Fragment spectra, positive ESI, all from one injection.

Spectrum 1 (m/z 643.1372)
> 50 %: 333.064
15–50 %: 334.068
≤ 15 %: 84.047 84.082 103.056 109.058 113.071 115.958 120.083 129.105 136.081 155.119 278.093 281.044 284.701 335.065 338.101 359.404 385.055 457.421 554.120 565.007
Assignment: Tentative composition C24H28N8NaO8S2+. A better scan would help confirm this. (p = 0.77). It comes off at 156 s.
Peaks: 84.082: C5H10N+

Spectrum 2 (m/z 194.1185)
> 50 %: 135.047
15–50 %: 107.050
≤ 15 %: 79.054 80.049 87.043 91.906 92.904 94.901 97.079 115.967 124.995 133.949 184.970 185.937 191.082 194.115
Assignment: Ion formula C11H16NO2+; adduct and structure open. Some main peaks are unassigned, so the spectrum may be mixed. It comes off at 158 s.

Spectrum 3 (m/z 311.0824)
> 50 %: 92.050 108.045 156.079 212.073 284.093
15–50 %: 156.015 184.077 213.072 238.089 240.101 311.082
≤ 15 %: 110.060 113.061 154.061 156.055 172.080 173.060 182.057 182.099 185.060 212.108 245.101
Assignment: Tentatively Sulfadimethoxine, COc1cc(NS(=O)(=O)c2ccc(N)cc2)nc(OC)n1 or a related isomer (C12H14N4O4S, [M+H]+). (p = 0.51). It comes off at 161 s.
Structure candidates for C12H14N4O4S [M+H]+, most likely first: Sulfadimethoxine, COc1cc(NS(=O)(=O)c2ccc(N)cc2)nc(OC)n1 21%; something else 79%
Peaks: 92.050: C6H6N+; 108.045: C6H6NO+; 110.060: C6H8NO+; 113.061: C6H9O2+; 154.061: C6H8N3O2+; 156.055: C9H6N3+; 156.079: C11H10N+; 182.057: C7H8N3O3+; 245.101: C12H13N4O2+; 311.082: precursor

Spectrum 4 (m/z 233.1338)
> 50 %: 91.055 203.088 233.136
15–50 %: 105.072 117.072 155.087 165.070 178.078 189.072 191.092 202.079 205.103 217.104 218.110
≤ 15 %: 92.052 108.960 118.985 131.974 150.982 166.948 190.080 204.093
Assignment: Losses from the precursor: C2H4 to 205.103, C5H8 to 165.070, C6H6 to 155.087. It comes off at 162 s.

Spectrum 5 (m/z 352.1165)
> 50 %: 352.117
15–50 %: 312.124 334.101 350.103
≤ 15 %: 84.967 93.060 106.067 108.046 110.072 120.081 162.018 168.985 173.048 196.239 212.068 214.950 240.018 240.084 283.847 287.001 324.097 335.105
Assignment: Tentative composition C18H19NNaO5+. This ion alone may not settle the call. It comes off at 162 s.

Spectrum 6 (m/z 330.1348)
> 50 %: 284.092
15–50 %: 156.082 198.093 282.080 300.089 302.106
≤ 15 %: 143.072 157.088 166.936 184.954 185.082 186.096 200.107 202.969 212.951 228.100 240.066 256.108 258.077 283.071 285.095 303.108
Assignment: Likely formula C18H19NO5 ([M+H]+, ion C18H20NO5+). (p = 0.80). It comes off at 163 s.
Peaks: 143.072: C7H11O3+; 156.082: C11H10N+; 185.082: C9H13O4+; 198.093: C13H12NO+; 200.107: C13H14NO+; 240.066: C14H10NO3+; 258.077: C14H12NO4+; 284.092: C16H14NO4+; 300.089: C16H14NO5+

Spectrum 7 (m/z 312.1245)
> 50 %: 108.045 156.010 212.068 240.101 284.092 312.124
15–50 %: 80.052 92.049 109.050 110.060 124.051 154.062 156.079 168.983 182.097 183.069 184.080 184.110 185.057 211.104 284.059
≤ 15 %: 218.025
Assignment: Tentative composition C18H18NO4+. This ion alone may not settle the call. (p = 0.64). It comes off at 163 s.
Peaks: 92.049: C6H6N+; 108.045: C6H6NO+; 110.060: C6H8NO+; 182.097: C13H12N+; 240.101: C15H14NO2+; 284.092: C16H14NO4+; 312.124: precursor

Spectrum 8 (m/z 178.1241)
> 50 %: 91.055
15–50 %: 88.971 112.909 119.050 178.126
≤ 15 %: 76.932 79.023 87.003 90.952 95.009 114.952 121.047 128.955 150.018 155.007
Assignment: Tentative composition C11H16NO+. A better scan would help confirm this. (p = 0.66). It comes off at 169 s.
Peaks: 91.055: C7H7+; 119.050: C8H7O+

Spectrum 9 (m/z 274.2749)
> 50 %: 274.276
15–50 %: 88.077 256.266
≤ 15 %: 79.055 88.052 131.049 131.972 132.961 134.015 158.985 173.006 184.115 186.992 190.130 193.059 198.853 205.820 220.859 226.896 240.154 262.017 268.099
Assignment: Tentative composition C16H36NO2+. It comes off at 174 s.

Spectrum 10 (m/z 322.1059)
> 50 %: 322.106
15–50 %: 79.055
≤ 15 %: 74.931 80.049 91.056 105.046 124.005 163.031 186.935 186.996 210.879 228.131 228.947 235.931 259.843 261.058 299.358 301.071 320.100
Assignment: Ion formula C17H17NNaO4+; adduct and structure open. This ion alone may not settle the call. It comes off at 177 s.

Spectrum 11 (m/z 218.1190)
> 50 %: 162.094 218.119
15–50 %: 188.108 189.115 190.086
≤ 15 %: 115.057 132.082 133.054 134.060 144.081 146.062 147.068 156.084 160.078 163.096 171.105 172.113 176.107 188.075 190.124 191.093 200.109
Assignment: Likely formula C13H15NO2 ([M+H]+, ion C13H16NO2+). (p = 0.98). It comes off at 188 s.
Structure candidates for C13H15NO2 [M+H]+, most likely first: O=Cc1cc2c3c(c1O)CCCN3CCC2 49%; O=CC1CCN2CCCc3c(O)ccc1c32 5%; O=CC1(O)CCN2CCCc3cccc1c32 3%; something else 43%
Peaks: 132.082: C9H10N+; 134.060: C8H8NO+; 144.081: C10H10N+; 146.062: C9H8NO+; 172.113: C12H14N+; 188.108: C12H14NO+; 190.086: C11H12NO2+; 190.124: C12H16NO+; 200.109: C13H14NO+; 218.119: precursor

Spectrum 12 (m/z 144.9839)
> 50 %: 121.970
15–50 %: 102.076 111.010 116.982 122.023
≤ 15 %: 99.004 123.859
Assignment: Tentative composition C5H2N2NaS+. A better scan would help confirm this. Some main peaks are unassigned, so the spectrum may be mixed. It comes off at 190 s.

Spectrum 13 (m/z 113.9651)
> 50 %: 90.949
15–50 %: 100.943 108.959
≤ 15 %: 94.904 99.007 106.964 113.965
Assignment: Reads as iron adduct ion (FeC2H4NO+). A better scan would help confirm this. (p = 0.93). It comes off at 191 s.

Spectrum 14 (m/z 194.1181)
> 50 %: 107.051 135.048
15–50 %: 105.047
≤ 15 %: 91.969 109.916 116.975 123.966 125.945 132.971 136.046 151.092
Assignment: Tentative composition C11H16NO2+. A better scan would help confirm this. Some main peaks are unassigned, so the spectrum may be mixed. It comes off at 199 s.

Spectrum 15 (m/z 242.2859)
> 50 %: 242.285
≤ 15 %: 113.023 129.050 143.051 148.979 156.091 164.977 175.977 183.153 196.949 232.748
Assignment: Ion formula C16H36N+; adduct and structure open. A better scan would help confirm this. It comes off at 208 s.

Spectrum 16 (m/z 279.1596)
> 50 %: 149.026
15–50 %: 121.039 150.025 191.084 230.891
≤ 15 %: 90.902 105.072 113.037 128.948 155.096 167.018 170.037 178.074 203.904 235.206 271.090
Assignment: Likely formula C16H22O4 ([M+H]+, ion C16H23O4+). Some main peaks are unassigned, so the spectrum may be mixed. It comes off at 223 s.

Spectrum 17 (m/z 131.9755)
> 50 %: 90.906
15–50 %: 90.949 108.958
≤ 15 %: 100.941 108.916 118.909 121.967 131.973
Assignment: Likely inorganic or metal-containing ion. (p = 0.80). It comes off at 225 s.

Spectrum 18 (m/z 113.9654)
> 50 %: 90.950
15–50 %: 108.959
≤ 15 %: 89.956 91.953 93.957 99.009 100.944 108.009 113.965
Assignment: Reads as iron adduct ion (FeC2H4NO+). (p = 0.96). It comes off at 225 s.

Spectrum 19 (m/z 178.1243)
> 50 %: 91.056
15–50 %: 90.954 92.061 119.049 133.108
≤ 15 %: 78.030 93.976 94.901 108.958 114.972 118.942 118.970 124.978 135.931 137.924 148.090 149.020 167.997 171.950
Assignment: Ion formula C11H16NO+; adduct and structure open. A better scan would help confirm this. (p = 0.96). It comes off at 229 s.
Structure candidates for C11H16NO [M]+, most likely first: (2-formylphenyl)methyl-trimethylazanium, C[N+](C)(C)Cc1ccccc1C=O 34%; (4-formylphenyl)methyl-trimethylazanium, C[N+](C)(C)Cc1ccc(C=O)cc1 22%; trimethyl-(2-oxo-1-phenylethyl)azanium, C[N+](C)(C)C(C=O)c1ccccc1 5%; trimethyl(phenacyl)azanium, C[N+](C)(C)CC(=O)c1ccccc1 4%; something else 35%
Peaks: 91.056: C7H7+; 119.049: C8H7O+

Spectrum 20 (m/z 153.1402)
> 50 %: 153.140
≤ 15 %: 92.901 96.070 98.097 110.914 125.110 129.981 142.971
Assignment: Ion formula C9H17N2+; adduct and structure open. A better scan would help confirm this. It comes off at 232 s.

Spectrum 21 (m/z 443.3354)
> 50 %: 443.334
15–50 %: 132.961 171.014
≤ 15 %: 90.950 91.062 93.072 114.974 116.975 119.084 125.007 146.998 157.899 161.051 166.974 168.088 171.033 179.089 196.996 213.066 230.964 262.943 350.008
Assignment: Ion formula C23H48NaO6+; adduct and structure open. This ion alone may not settle the call. Some main peaks are unassigned, so the spectrum may be mixed. It comes off at 237 s.

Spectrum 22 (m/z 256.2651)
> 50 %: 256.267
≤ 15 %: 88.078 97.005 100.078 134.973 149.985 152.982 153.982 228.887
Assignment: Ion formula C16H34NO+; adduct and structure open. A better scan would help confirm this. It comes off at 239 s.

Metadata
MS platform: maXis
Run type: blank
Study: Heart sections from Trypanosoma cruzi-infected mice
